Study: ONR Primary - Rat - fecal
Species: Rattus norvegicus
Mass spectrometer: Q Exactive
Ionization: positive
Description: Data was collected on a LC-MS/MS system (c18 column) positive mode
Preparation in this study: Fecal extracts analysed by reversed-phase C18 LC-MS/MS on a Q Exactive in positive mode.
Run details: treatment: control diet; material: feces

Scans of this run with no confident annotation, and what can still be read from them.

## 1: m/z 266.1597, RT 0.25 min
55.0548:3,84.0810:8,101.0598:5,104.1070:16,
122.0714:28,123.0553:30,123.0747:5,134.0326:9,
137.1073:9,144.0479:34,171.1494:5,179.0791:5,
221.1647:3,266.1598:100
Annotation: Tentative composition C11H24NO6+. This spectrum alone may not be enough to confirm it.

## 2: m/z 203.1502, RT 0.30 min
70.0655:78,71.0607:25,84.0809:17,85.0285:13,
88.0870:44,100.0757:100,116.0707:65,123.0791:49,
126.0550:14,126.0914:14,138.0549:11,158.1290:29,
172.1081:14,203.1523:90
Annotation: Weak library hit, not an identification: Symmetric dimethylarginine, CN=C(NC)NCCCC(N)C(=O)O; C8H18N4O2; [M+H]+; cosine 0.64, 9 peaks. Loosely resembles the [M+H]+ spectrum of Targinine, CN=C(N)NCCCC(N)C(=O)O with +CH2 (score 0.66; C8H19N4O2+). Tentative formulas, best first: C8H19N4O2+, score 0.59. The first would be C8H18N4O2 as [M+H]+. Assuming C8H19N4O2+: main product ions: 172.1081 C7H14N3O2+, 158.1290 C7H16N3O+, 126.0914 C7H12NO+, 116.0707 C5H10NO2+, 100.0757 C5H10NO+, 88.0870 C3H10N3+, 85.0285 C4H5O2+, 84.0809 C5H10N+, 71.0607 C3H7N2+, 70.0655 C4H8N+. Losses from the precursor: CH5N to 172.1081, CH3NO to 158.1290.

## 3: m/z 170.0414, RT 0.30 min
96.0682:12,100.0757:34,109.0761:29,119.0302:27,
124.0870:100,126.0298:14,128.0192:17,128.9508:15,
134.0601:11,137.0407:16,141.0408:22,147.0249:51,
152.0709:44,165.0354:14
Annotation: Tentative composition C5H9NNaO4+. A better scan would help confirm this. Some main peaks are unassigned, so the spectrum may be mixed.

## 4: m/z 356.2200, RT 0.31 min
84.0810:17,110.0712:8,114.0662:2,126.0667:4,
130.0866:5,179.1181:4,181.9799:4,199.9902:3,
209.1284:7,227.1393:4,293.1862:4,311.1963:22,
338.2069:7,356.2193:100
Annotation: Likely formula C17H29N3O5 ([M+H]+, ion C17H30N3O5+). Likely class: Carboxylic acids and derivatives.
Structure candidates for C17H29N3O5 [M+H]+, most likely first: NC(CCCCN=C1CNCC(CC=CCC(=O)O)C1CO)C(=O)O (in silico), p=0.15 | other, p=0.85
Fragment ions: 84.0810 C5H10N+ | 110.0712 C5H8N3+ | 114.0662 C4H8N3O+ | 126.0667 C5H8N3O+ | 130.0866 C6H12NO2+ | 179.1181 C10H15N2O+ loss of C7H15NO4 | 209.1284 C11H17N2O2+ loss of C6H13NO3 | 227.1393 C11H19N2O3+ loss of C6H11NO2 | 293.1862 C16H25N2O3+ loss of CH5NO2 | 311.1963 C16H27N2O4+ loss of CH3NO | 338.2069 C17H28N3O4+ loss of H2O | 356.2193 C17H30N3O5+ (precursor)

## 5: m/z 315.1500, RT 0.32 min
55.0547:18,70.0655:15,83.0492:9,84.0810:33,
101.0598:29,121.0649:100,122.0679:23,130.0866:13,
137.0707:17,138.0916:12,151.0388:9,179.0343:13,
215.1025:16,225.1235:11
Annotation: Fragments with one fitting formula: 138.0916 C8H12NO+, 130.0866 C6H12NO2+, 121.0649 C8H9O+, 101.0598 C5H9O2+, 84.0810 C5H10N+, 83.0492 C5H7O+, 70.0655 C4H8N+, 55.0547 C4H7+. Commonly read as 84.0810 (lysine or pipecolate immonium), though other structures fit.

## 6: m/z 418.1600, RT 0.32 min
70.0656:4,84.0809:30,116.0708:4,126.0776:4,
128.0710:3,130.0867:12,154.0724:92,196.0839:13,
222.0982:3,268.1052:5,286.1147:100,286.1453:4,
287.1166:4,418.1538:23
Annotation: Fragments with one fitting formula: 130.0867 C6H12NO2+, 84.0809 C5H10N+. Commonly read as 84.0809 (lysine or pipecolate immonium), though other structures fit.

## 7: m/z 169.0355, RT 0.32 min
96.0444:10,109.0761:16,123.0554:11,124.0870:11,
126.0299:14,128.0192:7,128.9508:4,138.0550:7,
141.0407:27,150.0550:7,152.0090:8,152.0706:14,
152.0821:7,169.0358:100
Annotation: Tentatively Uric acid, O=c1[nH]c(=O)c2[nH]c(O)nc2[nH]1 (C5H4N4O3, [M+H]+).

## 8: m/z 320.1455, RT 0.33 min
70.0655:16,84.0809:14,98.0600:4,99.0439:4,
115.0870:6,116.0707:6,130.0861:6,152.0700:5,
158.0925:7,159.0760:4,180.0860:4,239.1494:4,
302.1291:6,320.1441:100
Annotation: Tentative formulas, best first: C12H22N3O7+, score 0.81. The first would be C12H21N3O7 as [M+H]+. Assuming C12H22N3O7+: assigned ions: 180.0860 C6H14NO5+, 159.0760 C6H11N2O3+, 158.0925 C6H12N3O2+, 152.0700 C8H10NO2+, 130.0861 C6H12NO2+, 116.0707 C5H10NO2+, 115.0870 C5H11N2O+, 99.0439 C5H7O2+, 98.0600 C5H8NO+, 84.0809 C5H10N+, 70.0655 C4H8N+. Losses from the precursor: C6H10O5 to 158.0925.

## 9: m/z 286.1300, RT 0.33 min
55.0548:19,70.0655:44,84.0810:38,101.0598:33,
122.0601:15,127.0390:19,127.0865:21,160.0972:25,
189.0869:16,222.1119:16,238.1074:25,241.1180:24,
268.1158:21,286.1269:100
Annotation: Fragments with one fitting formula: 160.0972 C7H14NO3+, 127.0390 C6H7O3+, 122.0601 C7H8NO+, 101.0598 C5H9O2+, 84.0810 C5H10N+, 70.0655 C4H8N+, 55.0548 C4H7+. Commonly read as 84.0810 (lysine or pipecolate immonium), 70.0655 (proline immonium), though other structures fit.

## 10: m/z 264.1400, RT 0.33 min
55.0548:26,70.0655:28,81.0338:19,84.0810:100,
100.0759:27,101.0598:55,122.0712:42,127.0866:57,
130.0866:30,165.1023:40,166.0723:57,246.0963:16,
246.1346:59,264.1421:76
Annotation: Fragments with one fitting formula: 100.0759 C5H10NO+, 84.0810 C5H10N+, 81.0338 C5H5O+, 70.0655 C4H8N+, 55.0548 C4H7+. Commonly read as 84.0810 (lysine or pipecolate immonium), 70.0655 (proline immonium), though other structures fit.

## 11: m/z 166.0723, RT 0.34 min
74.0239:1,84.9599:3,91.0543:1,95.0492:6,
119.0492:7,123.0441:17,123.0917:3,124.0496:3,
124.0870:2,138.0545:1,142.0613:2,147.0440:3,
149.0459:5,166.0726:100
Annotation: Tentative composition C6H8N5O+.

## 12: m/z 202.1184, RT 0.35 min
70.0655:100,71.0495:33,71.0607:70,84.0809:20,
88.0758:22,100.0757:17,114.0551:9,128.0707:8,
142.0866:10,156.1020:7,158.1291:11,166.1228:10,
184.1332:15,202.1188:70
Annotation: Tentatively 2-Oxo-5-(3,3-dimethylguanidine-1-yl)pentanoic acid, CN(C)C(N)=NCCCC(=O)C(=O)O (C8H15N3O3, [M+H]+).
Structure candidates for C8H15N3O3 [M+H]+, most likely first: 2-Oxo-5-(3,3-dimethylguanidine-1-yl)pentanoic acid, CN(C)C(N)=NCCCC(=O)C(=O)O, p=0.58 | 5-(3,3'-dimethylguanidino)-2-oxopentanoate, CN=C(NC)NCCCC(=O)C(=O)O, p=0.33 | other, p=0.09
Fragment ions: 70.0655 C4H8N+ loss of C4H8N2O3 | 71.0495 C4H7O+ loss of C4H9N3O2 | 71.0607 C3H7N2+ loss of C5H9NO3 | 84.0809 C5H10N+ loss of C3H6N2O3 | 88.0758 C4H10NO+ loss of C4H6N2O2 | 100.0757 C5H10NO+ loss of C3H6N2O2 | 114.0551 C5H8NO2+ loss of C3H8N2O | 128.0707 C6H10NO2+ loss of C2H6N2O | 142.0866 C7H12NO2+ loss of CH4N2O | 158.1291 C7H16N3O+ loss of CO2 | 202.1188 C8H16N3O3+ (precursor)

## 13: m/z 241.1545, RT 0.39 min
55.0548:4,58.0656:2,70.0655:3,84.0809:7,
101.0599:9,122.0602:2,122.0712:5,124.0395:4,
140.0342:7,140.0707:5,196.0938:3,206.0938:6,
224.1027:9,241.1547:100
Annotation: Tentative composition C12H21N2O3+.
Fragment ions: 55.0548 C4H7+ loss of C8H14N2O3 | 58.0656 C3H8N+ loss of C9H13NO3 | 70.0655 C4H8N+ loss of C8H13NO3 | 84.0809 C5H10N+ loss of C7H11NO3 | 101.0599 C5H9O2+ loss of C7H12N2O | 122.0602 C7H8NO+ loss of C5H13NO2 | 124.0395 C6H6NO2+ loss of C6H15NO | 140.0342 C6H6NO3+ loss of C6H15N | 140.0707 C7H10NO2+ loss of C5H11NO | 241.1547 C12H21N2O3+ (precursor)

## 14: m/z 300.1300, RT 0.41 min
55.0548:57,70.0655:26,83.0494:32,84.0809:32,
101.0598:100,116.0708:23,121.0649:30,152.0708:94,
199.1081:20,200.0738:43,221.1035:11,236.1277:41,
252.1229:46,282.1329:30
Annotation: Fragments with one fitting formula: 121.0649 C8H9O+, 116.0708 C5H10NO2+, 101.0598 C5H9O2+, 84.0809 C5H10N+, 83.0494 C5H7O+, 70.0655 C4H8N+, 55.0548 C4H7+. Commonly read as 84.0809 (lysine or pipecolate immonium), 70.0655 (proline immonium), though other structures fit.

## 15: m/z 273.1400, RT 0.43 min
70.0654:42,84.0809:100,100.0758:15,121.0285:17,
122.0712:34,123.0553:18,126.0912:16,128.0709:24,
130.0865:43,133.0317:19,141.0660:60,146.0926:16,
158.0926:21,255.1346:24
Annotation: Fragments with one fitting formula: 158.0926 C6H12N3O2+, 146.0926 C5H12N3O2+, 141.0660 C6H9N2O2+, 130.0865 C6H12NO2+, 128.0709 C6H10NO2+, 100.0758 C5H10NO+, 84.0809 C5H10N+, 70.0654 C4H8N+. Commonly read as 84.0809 (lysine or pipecolate immonium), 70.0654 (proline immonium), though other structures fit.

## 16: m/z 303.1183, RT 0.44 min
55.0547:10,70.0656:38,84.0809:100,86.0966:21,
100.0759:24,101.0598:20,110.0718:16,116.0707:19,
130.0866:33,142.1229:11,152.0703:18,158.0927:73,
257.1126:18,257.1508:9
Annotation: Tentative composition C12H19N2O7+.
Fragment ions: 55.0547 C4H7+ | 70.0656 C4H8N+ | 84.0809 C5H10N+ | 86.0966 C5H12N+ | 100.0759 C5H10NO+ | 101.0598 C5H9O2+ | 116.0707 C5H10NO2+ loss of C7H9NO5 | 130.0866 C6H12NO2+ loss of C6H7NO5 | 142.1229 C8H16NO+ loss of C4H3NO6 | 152.0703 C8H10NO2+ loss of C4H9NO5 | 257.1126 C11H17N2O5+ loss of CH2O2

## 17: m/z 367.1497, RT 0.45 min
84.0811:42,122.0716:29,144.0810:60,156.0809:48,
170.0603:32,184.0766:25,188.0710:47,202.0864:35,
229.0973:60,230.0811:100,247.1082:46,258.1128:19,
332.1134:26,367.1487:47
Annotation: [M+H]+ of C17H22N2O7; probably 1-beta-D-Glucopyranosyl-L-tryptophan, NC(Cc1cn(C2OC(CO)C(O)C(O)C2O)c2ccccc12)C(=O)O or a near isomer.
Structure candidates for C17H22N2O7 [M+H]+, most likely first: Tryptophan 2-C-mannoside, NC(Cc1c(C2OC(CO)C(O)C(O)C2O)[nH]c2ccccc12)C(=O)O, p=0.30 | O=C(O)C1Cc2c([nH]c3ccccc23)C(C(O)C(O)C(O)C(O)CO)N1, p=0.12 | 1-beta-D-Glucopyranosyl-L-tryptophan, NC(Cc1cn(C2OC(CO)C(O)C(O)C2O)c2ccccc12)C(=O)O, p=0.10 | other, p=0.48
Fragment ions: 84.0811 C5H10N+ | 144.0810 C10H10N+ | 156.0809 C11H10N+ | 170.0603 C11H8NO+ loss of C6H15NO6 | 184.0766 C12H10NO+ loss of C5H13NO6 | 188.0710 C11H10NO2+ loss of C6H13NO5 | 202.0864 C12H12NO2+ loss of C5H11NO5 | 229.0973 C13H13N2O2+ loss of C4H10O5 | 230.0811 C13H12NO3+ loss of C4H11NO4 | 247.1082 C13H15N2O3+ loss of C4H8O4 | 258.1128 C15H16NO3+ loss of C2H7NO4 | 332.1134 C17H18NO6+ loss of H2O + NH3 | 367.1487 C17H23N2O7+ (precursor)

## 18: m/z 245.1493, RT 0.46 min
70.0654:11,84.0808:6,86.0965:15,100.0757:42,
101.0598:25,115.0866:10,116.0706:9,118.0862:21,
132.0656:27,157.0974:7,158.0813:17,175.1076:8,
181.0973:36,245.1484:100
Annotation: Likely formula C11H20N2O4 ([M+H]+, ion C11H21N2O4+).
Structure candidates for C11H20N2O4 [M+H]+, most likely first: CC(C)CC(N)C(=O)N1CC(O)CC1C(=O)O, p=0.08 | CC(=O)NCCCCC(=O)NCCCC(=O)O (in silico), p=0.05 | 4-[[2-(butanoylamino)acetyl]amino]-3-methylbutanoic acid, CCCC(=O)NCC(=O)NCC(C)CC(=O)O, p=0.04 | other, p=0.83
Fragment ions: 70.0654 C4H8N+ loss of C7H13NO4 | 84.0808 C5H10N+ loss of C6H11NO4 | 86.0965 C5H12N+ loss of C6H9NO4 | 100.0757 C5H10NO+ loss of C6H11NO3 | 101.0598 C5H9O2+ loss of C6H12N2O2 | 115.0866 C5H11N2O+ loss of C6H10O3 | 116.0706 C5H10NO2+ loss of C6H11NO2 | 118.0862 C5H12NO2+ loss of C6H9NO2 | 132.0656 C5H10NO3+ loss of C6H11NO | 157.0974 C7H13N2O2+ loss of C4H8O2 | 158.0813 C7H12NO3+ loss of C4H9NO | 175.1076 C7H15N2O3+ loss of C4H6O | 181.0973 C9H13N2O2+ loss of C2H8O2 | 245.1484 C11H21N2O4+ (precursor)

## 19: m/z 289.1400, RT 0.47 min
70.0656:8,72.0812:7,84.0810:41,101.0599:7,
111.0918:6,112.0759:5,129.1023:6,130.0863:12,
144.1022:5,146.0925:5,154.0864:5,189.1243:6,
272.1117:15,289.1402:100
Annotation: Ion formula C12H21N2O6+; adduct and structure open. Likely class: Carboxylic acids and derivatives. A better scan would help confirm this.
Fragment ions: 70.0656 C4H8N+ | 72.0812 C4H10N+ | 84.0810 C5H10N+ | 101.0599 C5H9O2+ loss of C7H12N2O4 | 111.0918 C6H11N2+ loss of C6H10O6 | 112.0759 C6H10NO+ loss of C6H11NO5 | 129.1023 C6H13N2O+ loss of C6H8O5 | 130.0863 C6H12NO2+ loss of C6H9NO4 | 144.1022 C7H14NO2+ loss of C5H7NO4 | 154.0864 C8H12NO2+ loss of C4H9NO4 | 189.1243 C8H17N2O3+ loss of C4H4O3 | 289.1402 C12H21N2O6+ (precursor)

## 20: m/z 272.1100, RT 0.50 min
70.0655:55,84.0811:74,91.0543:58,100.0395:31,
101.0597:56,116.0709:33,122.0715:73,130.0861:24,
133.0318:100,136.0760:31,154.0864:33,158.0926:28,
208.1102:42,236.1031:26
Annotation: Tentative composition C10H19NNaO6+. This ion alone may not settle the call.
Fragment ions: 70.0655 C4H8N+ | 84.0811 C5H10N+ loss of C5H9NaO6 | 91.0543 C7H7+ loss of C3H12NNaO6 | 100.0395 C4H6NO2+ loss of C6H13NaO4 | 101.0597 C5H9O2+ loss of C5H10NNaO4 | 116.0709 C5H10NO2+ loss of C5H9NaO4 | 130.0861 C6H12NO2+ loss of C4H7NaO4 | 136.0760 C8H10NO+ loss of C2H9NaO5 | 154.0864 C8H12NO2+ loss of C2H7NaO4

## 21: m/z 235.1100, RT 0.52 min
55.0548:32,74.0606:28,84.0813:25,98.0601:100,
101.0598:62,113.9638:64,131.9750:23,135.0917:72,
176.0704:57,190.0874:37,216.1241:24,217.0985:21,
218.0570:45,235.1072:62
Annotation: Fragments with one fitting formula: 101.0598 C5H9O2+, 98.0601 C5H8NO+, 84.0813 C5H10N+, 74.0606 C3H8NO+, 55.0548 C4H7+. Commonly read as 84.0813 (lysine or pipecolate immonium), though other structures fit.

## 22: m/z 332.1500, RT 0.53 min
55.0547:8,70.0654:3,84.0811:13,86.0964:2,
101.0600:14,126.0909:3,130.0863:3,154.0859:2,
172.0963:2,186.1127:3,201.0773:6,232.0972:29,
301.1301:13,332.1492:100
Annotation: Tentative composition C18H22NO5+.
Fragment ions: 55.0547 C4H7+ | 70.0654 C4H8N+ | 84.0811 C5H10N+ | 86.0964 C5H12N+ | 101.0600 C5H9O2+ | 126.0909 C7H12NO+ | 130.0863 C6H12NO2+ | 154.0859 C8H12NO2+ loss of C10H10O3 | 172.0963 C8H14NO3+ loss of C10H8O2 | 186.1127 C9H16NO3+ loss of C9H6O2 | 232.0972 C13H14NO3+ loss of C5H8O2 | 301.1301 C17H19NO4+• | 332.1492 C18H22NO5+ (precursor)

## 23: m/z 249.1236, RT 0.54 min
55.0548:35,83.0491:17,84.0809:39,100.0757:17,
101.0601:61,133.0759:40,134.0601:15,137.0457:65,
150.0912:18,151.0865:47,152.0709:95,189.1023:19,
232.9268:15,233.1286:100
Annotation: Tentative composition C13H17N2O3+. A better scan would help confirm this.
Fragment ions: 55.0548 C4H7+ loss of C9H10N2O3 | 83.0491 C5H7O+ loss of C8H10N2O2 | 84.0809 C5H10N+ loss of C8H7NO3 | 100.0757 C5H10NO+ loss of C8H7NO2 | 101.0601 C5H9O2+ loss of C8H8N2O | 133.0759 C8H9N2+ loss of C5H8O3 | 134.0601 C8H8NO+ loss of C5H9NO2 | 150.0912 C9H12NO+ loss of C4H5NO2 | 151.0865 C8H11N2O+ loss of C5H6O2 | 152.0709 C8H10NO2+ loss of C5H7NO | 189.1023 C11H13N2O+ loss of C2H4O2

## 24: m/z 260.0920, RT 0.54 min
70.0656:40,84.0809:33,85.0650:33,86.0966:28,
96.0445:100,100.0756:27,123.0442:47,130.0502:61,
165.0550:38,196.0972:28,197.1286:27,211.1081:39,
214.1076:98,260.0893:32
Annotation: Likely formula C14H14NO4 ([M]+, ion C14H14NO4+). A better scan would help confirm this.
Structure candidates for C14H14NO4 [M]+, most likely first: O=C(O)C(Cc1ccc(O)cc1)[n+]1cccc(O)c1 (in silico), p=0.18 | other, p=0.82
Fragment ions: 70.0656 C4H8N+ loss of C10H6O4 | 85.0650 C5H9O+ loss of C9H5NO3 | 96.0445 C5H6NO+ loss of C9H8O3 | 123.0442 C7H7O2+ loss of C7H7NO2 | 130.0502 C5H8NO3+ loss of C9H6O | 165.0550 C9H9O3+ loss of C5H5NO | 260.0893 C14H14NO4+ (precursor)

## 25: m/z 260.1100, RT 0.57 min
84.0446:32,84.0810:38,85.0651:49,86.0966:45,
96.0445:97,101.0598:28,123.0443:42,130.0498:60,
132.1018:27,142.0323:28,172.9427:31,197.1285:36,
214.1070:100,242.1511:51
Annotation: Tentative composition C9H19NNaO6+. This ion alone may not settle the call.
Fragment ions: 84.0446 C4H6NO+ loss of C5H13NaO5 | 84.0810 C5H10N+ loss of C4H9NaO6 | 85.0651 C5H9O+ loss of C4H10NNaO5 | 86.0966 C5H12N+ loss of C4H7NaO6 | 96.0445 C5H6NO+ loss of C4H13NaO5 | 101.0598 C5H9O2+ loss of C4H10NNaO4 | 123.0443 C7H7O2+ loss of C2H12NNaO4 | 130.0498 C5H8NO3+ loss of C4H11NaO3 | 132.1018 C6H14NO2+ loss of C3H5NaO4

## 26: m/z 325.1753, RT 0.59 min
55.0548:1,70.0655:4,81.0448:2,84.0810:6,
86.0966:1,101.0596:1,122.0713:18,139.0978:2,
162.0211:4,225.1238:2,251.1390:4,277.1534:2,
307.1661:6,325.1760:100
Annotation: Tentative composition C16H25N2O5+. This ion alone may not settle the call.

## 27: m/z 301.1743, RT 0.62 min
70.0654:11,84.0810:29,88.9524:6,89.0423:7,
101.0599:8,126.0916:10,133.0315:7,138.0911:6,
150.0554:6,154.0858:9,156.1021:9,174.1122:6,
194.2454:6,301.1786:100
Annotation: Tentative formulas, best first: C14H25N2O5+, score 0.17. Fragments with one fitting formula: 156.1021 C8H14NO2+, 126.0916 C7H12NO+, 101.0599 C5H9O2+, 84.0810 C5H10N+, 70.0654 C4H8N+. Commonly read as 84.0810 (lysine or pipecolate immonium), 70.0654 (proline immonium), though other structures fit.

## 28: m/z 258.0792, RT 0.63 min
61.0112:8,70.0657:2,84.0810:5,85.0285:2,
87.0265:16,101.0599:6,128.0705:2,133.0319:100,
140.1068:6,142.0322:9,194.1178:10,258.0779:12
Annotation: Tentative composition C11H16NO4S+. This spectrum alone may not be enough to confirm it.
Fragment ions: 61.0112 C2H5S+ loss of C9H11NO4 | 84.0810 C5H10N+ loss of C6H6O4S | 87.0265 C4H7S+ loss of C7H9NO4 | 101.0599 C5H9O2+ loss of C6H7NO2S | 133.0319 C5H9O2S+ loss of C6H7NO2 | 140.1068 C8H14NO+ loss of C3H2O3S | 142.0322 C6H8NOS+ loss of C5H8O3 | 194.1178 C11H16NO2+ loss of O2S | 258.0779 C11H16NO4S+ (precursor)

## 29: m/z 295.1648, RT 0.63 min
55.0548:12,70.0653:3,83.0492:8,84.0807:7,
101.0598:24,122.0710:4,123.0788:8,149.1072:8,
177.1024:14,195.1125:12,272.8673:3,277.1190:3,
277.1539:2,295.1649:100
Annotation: Tentative composition C15H23N2O4+.
Fragment ions: 55.0548 C4H7+ | 70.0653 C4H8N+ | 83.0492 C5H7O+ | 84.0807 C5H10N+ | 101.0598 C5H9O2+ loss of C10H14N2O2 | 149.1072 C9H13N2+ loss of C6H10O4 | 177.1024 C10H13N2O+ loss of C5H10O3 | 195.1125 C10H15N2O2+ loss of C5H8O2 | 277.1539 C15H21N2O3+ loss of H2O | 295.1649 C15H23N2O4+ (precursor)
